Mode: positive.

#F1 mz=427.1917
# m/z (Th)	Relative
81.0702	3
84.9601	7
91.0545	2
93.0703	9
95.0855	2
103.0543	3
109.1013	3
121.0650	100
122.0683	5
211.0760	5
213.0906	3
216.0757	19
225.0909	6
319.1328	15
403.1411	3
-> By mass alone: 121.0650 C8H9O+, 93.0703 C7H9+. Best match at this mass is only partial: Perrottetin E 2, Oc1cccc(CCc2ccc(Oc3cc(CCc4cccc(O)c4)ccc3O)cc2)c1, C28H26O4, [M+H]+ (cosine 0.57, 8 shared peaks). RT 282 s.

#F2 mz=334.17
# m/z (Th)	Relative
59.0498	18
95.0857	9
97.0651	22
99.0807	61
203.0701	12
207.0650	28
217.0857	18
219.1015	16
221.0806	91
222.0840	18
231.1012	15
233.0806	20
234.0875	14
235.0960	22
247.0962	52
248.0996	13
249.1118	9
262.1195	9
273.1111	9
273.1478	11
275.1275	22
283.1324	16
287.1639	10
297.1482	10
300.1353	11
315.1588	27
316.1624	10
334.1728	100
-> Likely calcium adduct ion: CaC14H31N2O2Cl+. (p = 0.63). RT 284 s.

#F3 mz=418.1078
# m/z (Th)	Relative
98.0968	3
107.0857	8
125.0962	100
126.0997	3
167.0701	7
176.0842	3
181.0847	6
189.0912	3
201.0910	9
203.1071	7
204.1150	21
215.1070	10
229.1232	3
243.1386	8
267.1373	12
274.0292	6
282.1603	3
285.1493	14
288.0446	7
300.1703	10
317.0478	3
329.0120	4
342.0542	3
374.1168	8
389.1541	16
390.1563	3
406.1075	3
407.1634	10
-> By mass alone: 125.0962 C8H13O+, 107.0857 C8H11+. RT 282 s.

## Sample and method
Source: Euphorbiaceae
Mass spectrometer: Q-Exactive Plus
Preparation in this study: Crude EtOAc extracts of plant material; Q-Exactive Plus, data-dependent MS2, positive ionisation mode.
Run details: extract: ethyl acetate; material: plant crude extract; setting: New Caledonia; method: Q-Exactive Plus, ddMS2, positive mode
Project: New Caledonian Euphorbiaceae part1
